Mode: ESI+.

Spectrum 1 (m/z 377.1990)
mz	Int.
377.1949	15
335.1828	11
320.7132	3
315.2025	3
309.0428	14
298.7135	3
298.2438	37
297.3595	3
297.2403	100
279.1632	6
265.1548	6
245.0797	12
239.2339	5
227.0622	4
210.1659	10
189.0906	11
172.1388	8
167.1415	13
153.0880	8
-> Ion C16H34NaO6S+, likely [M+Na]+ of C16H34O6S; structure open. This scan alone may not settle the call. tR 353 s.
Possible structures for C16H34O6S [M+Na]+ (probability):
- 2-(2-dodecoxyethoxy)ethyl hydrogen sulfate, CCCCCCCCCCCCOCCOCCOS(=O)(=O)O, p=0.33
- not listed, p=0.67
Peaks:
- 153.0880 C7H14NaO2+
- 167.1415 C9H20NaO+
- 245.0797 C9H18NaO4S+
- 279.1632 C13H27O4S+
- 297.2403 C16H34NaO3+
- 377.1949 C16H34NaO6S+ (precursor)

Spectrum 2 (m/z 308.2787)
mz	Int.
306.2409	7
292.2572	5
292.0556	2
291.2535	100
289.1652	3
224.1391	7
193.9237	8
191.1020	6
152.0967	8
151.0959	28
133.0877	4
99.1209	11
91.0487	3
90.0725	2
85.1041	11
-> Ion C16H38NO4+, likely [M+NH4]+ of C16H34O4; structure open. This scan alone may not settle the call. tR 354 s.
Possible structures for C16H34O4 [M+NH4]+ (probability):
- 2-[2-(2-decoxyethoxy)ethoxy]ethanol, CCCCCCCCCCOCCOCCOCCO, p=0.12
- 2-[2-[2-(7-methylnonoxy)ethoxy]ethoxy]ethanol, CCC(C)CCCCCCOCCOCCOCCO, p=0.04
- 2-[2-[2-(8-methylnonoxy)ethoxy]ethoxy]ethanol, CC(C)CCCCCCCOCCOCCOCCO, p=0.03
- not listed, p=0.81
Peaks:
- 151.0959 C6H15O4+
- 291.2535 C16H35O4+

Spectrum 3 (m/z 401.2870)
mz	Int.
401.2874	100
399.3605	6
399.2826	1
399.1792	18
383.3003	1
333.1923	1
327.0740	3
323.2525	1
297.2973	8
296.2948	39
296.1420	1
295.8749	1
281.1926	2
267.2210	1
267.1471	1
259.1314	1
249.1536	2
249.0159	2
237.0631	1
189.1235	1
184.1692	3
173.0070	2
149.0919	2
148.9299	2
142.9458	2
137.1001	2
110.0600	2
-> The ion is C20H42NaO6+. Another ion of the same compound would help confirm this. tR 354 s.

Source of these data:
Organism or sample type: Homo sapiens
Instrument: maXis
Preparation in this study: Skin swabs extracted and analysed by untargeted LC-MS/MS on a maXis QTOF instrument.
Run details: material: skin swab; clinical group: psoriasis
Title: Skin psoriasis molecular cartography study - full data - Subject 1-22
